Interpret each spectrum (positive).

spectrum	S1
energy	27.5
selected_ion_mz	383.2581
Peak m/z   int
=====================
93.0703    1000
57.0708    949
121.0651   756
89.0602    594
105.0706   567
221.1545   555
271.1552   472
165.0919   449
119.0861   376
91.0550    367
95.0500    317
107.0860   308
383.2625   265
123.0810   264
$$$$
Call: Ion C25H35O3+, likely [M+H]+ of C25H34O3; structure open. Class: Prenol lipids. Estimated probability 0.87.
Peak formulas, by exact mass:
- 383.2625 C25H35O3+ (precursor)
- 221.1545 C14H21O2+ loss of C11H14O
- 165.0919 C10H13O2+
- 123.0810 C8H11O+
- 121.0651 C8H9O+
- 119.0861 C9H11+
- 107.0860 C8H11+
- 105.0706 C8H9+
- 95.0500 C6H7O+
- 93.0703 C7H9+
- 91.0550 C7H7+
- 57.0708 C4H9+

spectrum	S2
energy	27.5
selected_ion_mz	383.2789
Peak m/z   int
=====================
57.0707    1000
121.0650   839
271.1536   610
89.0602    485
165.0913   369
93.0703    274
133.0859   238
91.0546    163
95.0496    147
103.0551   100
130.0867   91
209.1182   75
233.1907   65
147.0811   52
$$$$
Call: Likely Triton X-45(n=4), CC(C)(C)CC(C)(C)c1ccc(OCCOCCOCCOCCO)cc1 (C22H38O5, [M+H]+). Class: Benzene and substituted derivatives. Estimated probability 0.76.
Candidates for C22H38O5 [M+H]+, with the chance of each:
- 0.76 Triton X-45(n=4), CC(C)(C)CC(C)(C)c1ccc(OCCOCCOCCOCCO)cc1
- 0.24 something else
Peak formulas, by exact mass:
- 233.1907 C16H25O+ (piece *CCOc1ccc(C(C)(C)CC(C)(C)C)cc1)
- 209.1182 C12H17O3+ loss of C10H22O2
- 165.0913 C10H13O2+
- 147.0811 C10H11O+
- 121.0650 C8H9O+
- 103.0551 C8H7+
- 95.0496 C6H7O+
- 93.0703 C7H9+
- 91.0546 C7H7+
- 57.0707 C4H9+ (piece *C(C)(C)C)

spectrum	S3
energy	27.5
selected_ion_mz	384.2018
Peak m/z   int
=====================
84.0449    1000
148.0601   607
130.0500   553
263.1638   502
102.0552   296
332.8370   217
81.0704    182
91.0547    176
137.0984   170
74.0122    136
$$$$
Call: Best ion formula, uncertain: C19H30NO7+. Class: Carboxylic acids and derivatives. Estimated probability 0.83.
Candidates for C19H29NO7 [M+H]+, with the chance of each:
- 0.07 CC12CCC(C1)C(C)(C)C2OC(=O)CCC(=O)NC(CCC(=O)O)C(=O)O (in silico)
- 0.04 CC(C)C(=O)OC1C=CCCC(C)(C(=O)NC(CCC(=O)O)C(=O)O)CC1
- 0.89 something else
Peak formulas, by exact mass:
- 148.0601 C5H10NO4+
- 130.0500 C5H8NO3+
- 102.0552 C4H8NO2+
- 91.0547 C7H7+
- 84.0449 C4H6NO+
- 81.0704 C6H9+

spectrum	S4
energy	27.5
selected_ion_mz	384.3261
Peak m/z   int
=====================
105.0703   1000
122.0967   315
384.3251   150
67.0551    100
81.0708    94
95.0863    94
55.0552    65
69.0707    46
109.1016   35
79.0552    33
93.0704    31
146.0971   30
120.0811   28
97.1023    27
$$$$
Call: Ion C26H42NO+, likely [M+H]+ of C26H41NO; structure open. Class: Fatty Acyls. Estimated probability 0.72.
Peak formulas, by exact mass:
- 384.3251 C26H42NO+ (precursor)
- 122.0967 C8H12N+
- 105.0703 C8H9+
- 95.0863 C7H11+
- 81.0708 C6H9+
- 69.0707 C5H9+
- 67.0551 C5H7+
- 55.0552 C4H7+

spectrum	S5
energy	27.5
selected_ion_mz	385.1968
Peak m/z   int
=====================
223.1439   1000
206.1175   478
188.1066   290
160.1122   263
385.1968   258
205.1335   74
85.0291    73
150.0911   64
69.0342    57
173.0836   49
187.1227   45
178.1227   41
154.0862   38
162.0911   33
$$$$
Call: Best ion formula, uncertain: C18H29N2O7+. Estimated probability 0.57.
Peak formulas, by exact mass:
- 385.1968 C18H29N2O7+ (precursor)
- 223.1439 C12H19N2O2+ loss of C6H10O5
- 206.1175 C12H16NO2+ loss of C6H13NO5
- 205.1335 C12H17N2O+ loss of C6H12O6
- 188.1066 C12H14NO+ loss of C6H15NO6
- 187.1227 C12H15N2+ loss of C6H14O7
- 178.1227 C11H16NO+
- 160.1122 C11H14N+
- 150.0911 C9H12NO+
- 85.0291 C4H5O2+
- 69.0342 C4H5O+

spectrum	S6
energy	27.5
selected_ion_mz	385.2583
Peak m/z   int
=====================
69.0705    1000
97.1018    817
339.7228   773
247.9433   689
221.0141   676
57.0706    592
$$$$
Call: Best ion formula, uncertain: C21H37O6+. Estimated probability 0.75.
Candidates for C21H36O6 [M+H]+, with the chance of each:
- 0.20 CC(=CCOC1=C(O)C(=O)OC1C(O)CO)CCCC(C)CCCC(C)C
- 0.09 CC(=CCOC1=C(O)C(C(O)CO)OC1=O)CCCC(C)CCCC(C)C
- 0.03 CC(=CCOC1C(=O)C(=O)OC1C(O)CO)CCCC(C)CCCC(C)C
- 0.68 something else
Peak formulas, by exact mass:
- 97.1018 C7H13+
- 69.0705 C5H9+
- 57.0706 C4H9+

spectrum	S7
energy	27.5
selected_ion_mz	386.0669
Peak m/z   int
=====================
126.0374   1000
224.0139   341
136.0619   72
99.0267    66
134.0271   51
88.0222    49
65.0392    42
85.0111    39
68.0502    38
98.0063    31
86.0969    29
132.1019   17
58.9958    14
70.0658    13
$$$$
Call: Formula candidates: C17H17NNaO6S+ (score 0.26, explains 83%). Precursor loses C6H10O5 to 224.0139. By mass alone: 136.0619 C5H6N5+.

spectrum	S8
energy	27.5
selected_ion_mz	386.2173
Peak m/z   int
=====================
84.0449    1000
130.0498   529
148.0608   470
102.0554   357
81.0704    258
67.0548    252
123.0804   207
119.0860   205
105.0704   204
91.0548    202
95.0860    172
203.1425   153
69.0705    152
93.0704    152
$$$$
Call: Best ion formula, uncertain: C19H32NO7+. Estimated probability 0.83.
Peak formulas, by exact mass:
- 148.0608 C5H10NO4+
- 130.0498 C5H8NO3+
- 123.0804 C8H11O+
- 119.0860 C9H11+
- 105.0704 C8H9+
- 102.0554 C4H8NO2+
- 95.0860 C7H11+
- 93.0704 C7H9+
- 91.0548 C7H7+
- 84.0449 C4H6NO+
- 81.0704 C6H9+
- 69.0705 C5H9+
- 67.0548 C5H7+

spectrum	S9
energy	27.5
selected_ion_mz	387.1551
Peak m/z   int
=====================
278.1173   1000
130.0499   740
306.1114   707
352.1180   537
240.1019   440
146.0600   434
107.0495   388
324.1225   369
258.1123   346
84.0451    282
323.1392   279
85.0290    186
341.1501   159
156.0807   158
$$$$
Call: Best ion formula, uncertain: C20H23N2O6+. Estimated probability 0.90.
Peak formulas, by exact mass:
- 352.1180 C20H18NO5+ loss of H2O + NH3
- 341.1501 C19H21N2O4+ loss of CH2O2
- 323.1392 C19H19N2O3+ loss of CH2O2 + H2O
- 306.1114 C16H18O6+•
- 258.1123 C15H16NO3+ loss of C5H7NO3
- 240.1019 C15H14NO2+ loss of C5H9NO4
- 156.0807 C11H10N+
- 146.0600 C9H8NO+
- 130.0499 C5H8NO3+
- 107.0495 C7H7O+
- 85.0290 C4H5O2+
- 84.0451 C4H6NO+

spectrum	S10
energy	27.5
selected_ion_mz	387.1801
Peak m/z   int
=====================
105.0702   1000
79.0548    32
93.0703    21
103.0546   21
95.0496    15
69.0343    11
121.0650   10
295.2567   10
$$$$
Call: Best ion formula, uncertain: C22H27O6+. Estimated probability 0.86.
Peak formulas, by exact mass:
- 105.0702 C8H9+

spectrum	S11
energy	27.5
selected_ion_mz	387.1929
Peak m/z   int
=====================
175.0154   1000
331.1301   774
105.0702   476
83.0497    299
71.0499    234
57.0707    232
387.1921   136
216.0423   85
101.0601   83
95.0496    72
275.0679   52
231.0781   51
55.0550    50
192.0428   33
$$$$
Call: Precursor loses C4H8 to 331.1301. By mass alone: 105.0702 C8H9+, 101.0601 C5H9O2+, 95.0496 C6H7O+, 83.0497 C5H7O+, 71.0499 C4H7O+.

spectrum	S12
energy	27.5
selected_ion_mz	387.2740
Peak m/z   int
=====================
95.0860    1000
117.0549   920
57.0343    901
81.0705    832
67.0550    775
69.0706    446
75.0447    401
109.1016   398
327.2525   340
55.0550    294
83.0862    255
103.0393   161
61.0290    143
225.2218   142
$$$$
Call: Ion C21H39O6+, likely [M+H]+ of C21H38O6; structure open. Estimated probability 0.84.
Peak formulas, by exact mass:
- 225.2218 C15H29O+ loss of C6H10O5
- 117.0549 C5H9O3+
- 109.1016 C8H13+
- 103.0393 C4H7O3+
- 95.0860 C7H11+
- 83.0862 C6H11+
- 81.0705 C6H9+
- 75.0447 C3H7O2+
- 69.0706 C5H9+
- 67.0550 C5H7+
- 61.0290 C2H5O2+
- 57.0343 C3H5O+
- 55.0550 C4H7+

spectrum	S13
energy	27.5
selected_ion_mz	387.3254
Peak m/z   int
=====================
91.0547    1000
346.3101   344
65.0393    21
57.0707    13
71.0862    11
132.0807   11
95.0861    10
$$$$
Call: Best ion formula, uncertain: C26H43O2+. Estimated probability 0.51.
Peak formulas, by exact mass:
- 91.0547 C7H7+

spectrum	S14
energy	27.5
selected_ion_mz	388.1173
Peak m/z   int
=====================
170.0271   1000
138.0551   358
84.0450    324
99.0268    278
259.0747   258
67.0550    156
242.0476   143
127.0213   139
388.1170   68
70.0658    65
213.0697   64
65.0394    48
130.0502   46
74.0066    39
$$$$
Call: Formula candidates: C15H22N3O7S+ (score 0.75, explains 76%). Assuming C15H22N3O7S+: fragment formulas: 259.0747 C10H15N2O4S+, 213.0697 C9H13N2O2S+, 170.0271 C7H8NO2S+, 138.0551 C7H8NO2+, 130.0502 C5H8NO3+, 127.0213 C6H7OS+, 99.0268 C5H7S+, 84.0450 C4H6NO+, 70.0658 C4H8N+, 67.0550 C5H7+, 65.0394 C5H5+. Precursor loses C5H7NO3 to 259.0747.

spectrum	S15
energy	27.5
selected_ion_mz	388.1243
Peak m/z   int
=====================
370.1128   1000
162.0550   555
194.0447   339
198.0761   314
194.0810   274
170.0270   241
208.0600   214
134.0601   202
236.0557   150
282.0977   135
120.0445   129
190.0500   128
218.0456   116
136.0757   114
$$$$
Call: Best ion formula, uncertain: C16H22NO10+. Estimated probability 0.82.
Peak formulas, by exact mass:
- 282.0977 C13H16NO6+ loss of C3H6O4
- 236.0557 C11H10NO5+ loss of C5H12O5
- 198.0761 C9H12NO4+ loss of C7H10O6
- 194.0810 C10H12NO3+ loss of C6H10O7
- 194.0447 C9H8NO4+ loss of C7H14O6
- 190.0500 C10H8NO3+ loss of C6H14O7
- 162.0550 C9H8NO2+
- 136.0757 C8H10NO+
- 134.0601 C8H8NO+
- 120.0445 C7H6NO+

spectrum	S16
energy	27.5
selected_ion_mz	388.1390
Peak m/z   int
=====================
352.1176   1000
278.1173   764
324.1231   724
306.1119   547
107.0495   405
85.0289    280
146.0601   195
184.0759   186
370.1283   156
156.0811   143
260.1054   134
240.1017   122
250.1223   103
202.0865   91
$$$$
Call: Ion C20H22NO7+, likely [M+H]+ of C20H21NO7; structure open. Class: Carboxylic acids and derivatives. Estimated probability 0.97.
Peak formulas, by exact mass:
- 324.1231 C19H18NO4+ loss of CH2O2 + H2O
- 278.1173 C18H16NO2+ loss of C2H6O5
- 260.1054 C15H16O4+•
- 240.1017 C15H14NO2+ loss of C5H8O5
- 202.0865 C12H12NO2+ loss of C8H10O5
- 184.0759 C12H10NO+
- 156.0811 C11H10N+
- 146.0601 C9H8NO+
- 107.0495 C7H7O+
- 85.0289 C4H5O2+

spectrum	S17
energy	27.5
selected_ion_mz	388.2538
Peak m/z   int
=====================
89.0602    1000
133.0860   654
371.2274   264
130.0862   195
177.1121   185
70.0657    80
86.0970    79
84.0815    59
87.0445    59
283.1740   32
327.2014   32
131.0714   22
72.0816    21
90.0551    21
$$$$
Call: Likely Octaethylene glycol, OCCOCCOCCOCCOCCOCCOCCOCCO (C16H34O9, [M+NH4]+). Class: Organooxygen compounds. Estimated probability 0.89.
Candidates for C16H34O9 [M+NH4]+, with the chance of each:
- 0.89 Octaethylene glycol, OCCOCCOCCOCCOCCOCCOCCOCCO
- 0.11 something else
Peak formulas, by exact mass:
- 371.2274 C16H35O9+ loss of NH3
- 177.1121 C8H17O4+ (piece *CCOCCOCCOCCO)
- 133.0860 C6H13O3+ (piece *CCOCCOCCO)
- 89.0602 C4H9O2+ (piece *CCOCCO)
- 87.0445 C4H7O2+

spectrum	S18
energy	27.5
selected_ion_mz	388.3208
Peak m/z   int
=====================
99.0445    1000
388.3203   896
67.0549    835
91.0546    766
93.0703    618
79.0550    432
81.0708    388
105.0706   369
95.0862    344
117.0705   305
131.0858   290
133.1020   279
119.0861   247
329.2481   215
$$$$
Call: Tentatively the lipid FA 20:5 ester of choline (C25H42NO2, [M]+). Estimated probability 0.53.
Peak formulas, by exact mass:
- 388.3203 C25H42NO2+ (precursor)
- 329.2481 C22H33O2+ loss of C3H9N
- 133.1020 C10H13+
- 131.0858 C10H11+
- 119.0861 C9H11+
- 117.0705 C9H9+
- 105.0706 C8H9+
- 99.0445 C5H7O2+
- 95.0862 C7H11+
- 93.0703 C7H9+
- 91.0546 C7H7+
- 81.0708 C6H9+
- 79.0550 C6H7+
- 67.0549 C5H7+

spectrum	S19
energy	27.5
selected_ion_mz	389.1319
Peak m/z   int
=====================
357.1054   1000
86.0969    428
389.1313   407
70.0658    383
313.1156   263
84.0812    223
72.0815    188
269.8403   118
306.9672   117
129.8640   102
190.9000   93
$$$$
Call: Best ion formula, uncertain: C17H22N2NaO7+. Estimated probability 0.51.
Peak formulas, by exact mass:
- 389.1313 C17H22N2NaO7+ (precursor)
- 313.1156 C14H19NO7+•
- 86.0969 C5H12N+
- 84.0812 C5H10N+
- 72.0815 C4H10N+
- 70.0658 C4H8N+

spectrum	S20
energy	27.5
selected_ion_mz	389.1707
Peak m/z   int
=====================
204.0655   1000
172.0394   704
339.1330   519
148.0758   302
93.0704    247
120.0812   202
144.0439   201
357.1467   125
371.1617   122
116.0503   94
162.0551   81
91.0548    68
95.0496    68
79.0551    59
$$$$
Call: Ion C20H25N2O6+, likely [M+H]+ of C20H24N2O6; structure open. Estimated probability 0.86.
Peak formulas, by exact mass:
- 371.1617 C20H23N2O5+ loss of H2O
- 204.0655 C11H10NO3+ loss of C9H15NO3
- 172.0394 C10H6NO2+
- 162.0551 C9H8NO2+
- 148.0758 C9H10NO+
- 144.0439 C9H6NO+
- 120.0812 C8H10N+
- 116.0503 C8H6N+
- 95.0496 C6H7O+
- 93.0704 C7H9+
- 91.0548 C7H7+
- 79.0551 C6H7+

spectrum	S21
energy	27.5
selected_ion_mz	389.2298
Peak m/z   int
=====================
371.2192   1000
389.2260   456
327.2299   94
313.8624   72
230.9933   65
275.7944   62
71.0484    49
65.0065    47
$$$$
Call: Tentatively Arbaprostil, CCCCCC(C)(O)C=CC1C(O)CC(=O)C1CC=CCCCC(=O)O (C21H34O5, [M+Na]+). Estimated probability 0.61.
Candidates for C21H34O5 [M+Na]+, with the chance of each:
- 0.61 Arbaprostil, CCCCCC(C)(O)C=CC1C(O)CC(=O)C1CC=CCCCC(=O)O
- 0.39 something else
Peak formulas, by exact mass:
- 371.2192 C21H32NaO4+ loss of H2O
- 327.2299 C20H32NaO2+ loss of CH2O3
- 71.0484 C4H7O+

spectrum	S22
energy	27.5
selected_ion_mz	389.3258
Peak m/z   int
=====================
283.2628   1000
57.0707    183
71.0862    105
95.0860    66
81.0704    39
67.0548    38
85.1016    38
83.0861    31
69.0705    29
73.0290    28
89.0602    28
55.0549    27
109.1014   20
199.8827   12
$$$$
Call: Ion C22H45O5+, likely [M+H]+ of C22H44O5; structure open.

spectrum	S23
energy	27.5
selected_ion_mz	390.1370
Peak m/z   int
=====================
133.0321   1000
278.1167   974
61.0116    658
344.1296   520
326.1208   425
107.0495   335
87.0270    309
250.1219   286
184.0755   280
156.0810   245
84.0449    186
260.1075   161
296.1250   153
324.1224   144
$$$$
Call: Precursor loses CH2O2 + H2O to 326.1208. By mass alone: 156.0810 C11H10N+, 107.0495 C7H7O+, 84.0449 C4H6NO+.

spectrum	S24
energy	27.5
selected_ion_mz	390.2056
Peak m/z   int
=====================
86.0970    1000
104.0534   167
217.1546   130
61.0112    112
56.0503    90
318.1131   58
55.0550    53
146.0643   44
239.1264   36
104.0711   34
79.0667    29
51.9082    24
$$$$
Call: Formula candidates: C17H32N3O5S+ (score 0.68, explains 77%). Top candidate: [M+H]+ of C17H31N3O5S. Assuming C17H32N3O5S+: assigned ions: 318.1131 C12H20N3O5S+, 217.1546 C10H21N2O3+, 146.0643 C6H12NOS+, 104.0534 C4H10NS+, 86.0970 C5H12N+, 61.0112 C2H5S+, 56.0503 C3H6N+, 55.0550 C4H7+.

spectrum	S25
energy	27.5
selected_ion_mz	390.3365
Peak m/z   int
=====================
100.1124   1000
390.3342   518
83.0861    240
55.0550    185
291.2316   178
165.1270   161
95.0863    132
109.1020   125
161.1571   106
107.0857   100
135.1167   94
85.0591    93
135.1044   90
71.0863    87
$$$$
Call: Formula candidates: C25H44NO2+ (score 0.74, explains 44%). Top candidate: [M+H]+ of C25H43NO2. Assuming C25H44NO2+: fragment formulas: 165.1270 C11H17O+, 135.1167 C10H15+, 109.1020 C8H13+, 107.0857 C8H11+, 100.1124 C6H14N+, 95.0863 C7H11+, 83.0861 C6H11+, 71.0863 C5H11+, 55.0550 C4H7+.

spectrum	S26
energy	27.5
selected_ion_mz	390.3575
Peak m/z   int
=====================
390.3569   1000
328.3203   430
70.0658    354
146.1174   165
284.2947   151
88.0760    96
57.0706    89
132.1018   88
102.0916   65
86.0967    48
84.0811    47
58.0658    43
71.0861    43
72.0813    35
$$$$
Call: The ion is C22H48NO4+. Class: Organonitrogen compounds. Estimated probability 0.94.
Peak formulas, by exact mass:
- 390.3569 C22H48NO4+ (precursor)
- 284.2947 C18H38NO+ loss of C4H10O3
- 146.1174 C7H16NO2+
- 132.1018 C6H14NO2+
- 102.0916 C5H12NO+
- 88.0760 C4H10NO+
- 86.0967 C5H12N+
- 84.0811 C5H10N+
- 72.0813 C4H10N+
- 71.0861 C5H11+
- 70.0658 C4H8N+
- 58.0658 C3H8N+
- 57.0706 C4H9+

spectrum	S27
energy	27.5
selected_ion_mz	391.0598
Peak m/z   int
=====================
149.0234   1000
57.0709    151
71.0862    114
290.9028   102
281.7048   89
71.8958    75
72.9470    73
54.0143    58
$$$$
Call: Formula candidates: C17H15N2O7S+ (score 0.41, explains 43%). By mass alone: 149.0234 C8H5O3+, 71.0862 C5H11+.

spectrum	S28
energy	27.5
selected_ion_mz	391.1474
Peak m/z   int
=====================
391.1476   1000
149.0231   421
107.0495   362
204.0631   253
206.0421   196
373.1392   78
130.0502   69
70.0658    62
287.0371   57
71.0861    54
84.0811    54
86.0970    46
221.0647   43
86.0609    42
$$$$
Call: By mass alone: 130.0502 C5H8NO3+, 107.0495 C7H7O+, 86.0970 C5H12N+, 84.0811 C5H10N+, 71.0861 C5H11+, 70.0658 C4H8N+.

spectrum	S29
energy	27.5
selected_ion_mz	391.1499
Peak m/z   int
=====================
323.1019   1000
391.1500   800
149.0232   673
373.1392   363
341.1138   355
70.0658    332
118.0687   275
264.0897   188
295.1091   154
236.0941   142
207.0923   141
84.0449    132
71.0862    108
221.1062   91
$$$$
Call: Best ion formula, uncertain: C19H23N2O7+. Estimated probability 0.61.
Peak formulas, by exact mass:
- 391.1500 C19H23N2O7+ (precursor)
- 373.1392 C19H21N2O6+ loss of H2O
- 341.1138 C18H17N2O5+ loss of CH6O2
- 295.1091 C17H15N2O3+ loss of C2H8O4
- 264.0897 C16H12N2O2+•
- 236.0941 C15H12N2O+•
- 207.0923 C14H11N2+ loss of C5H12O7
- 149.0232 C8H5O3+
- 84.0449 C4H6NO+
- 71.0862 C5H11+
- 70.0658 C4H8N+

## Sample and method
Study organism: Marchantia polymorpha
MS platform: Q Exactive
Data set: Reference metabolome of Marchantia polymorpha, several tissues, redundant spectra removed
